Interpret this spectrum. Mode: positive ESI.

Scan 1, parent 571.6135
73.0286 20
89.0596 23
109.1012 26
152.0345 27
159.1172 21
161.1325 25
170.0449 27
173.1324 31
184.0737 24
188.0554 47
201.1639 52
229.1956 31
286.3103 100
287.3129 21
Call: Possibly a dimer of the ion at 286.3103. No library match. No formula scored well. Low-mass fragments fit 173.1324 C13H17+, 170.0449 C7H8NO4+, 109.1012 C8H13+, 89.0596 C4H9O2+, 73.0286 C3H5O2+. Commonly read as 89.0596 (polyethylene glycol unit), though other structures fit. Elutes at 380 s.

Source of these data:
Listed for the study as a whole: Alternaria sp. CIGOM4, Penicillium echinulatum CONTIG4, Biatriospora sp. CIGOM2, Penicillium sp. CIGOM10
MS platform: Q Exactive Plus
This injection: extract: methanol-chloroform 1:1, defatted with hexane; material: fungal solid rice culture extract
Data set: SELECTED DEEP SEA SEDIMENT FUNGI CIGOM 20211012
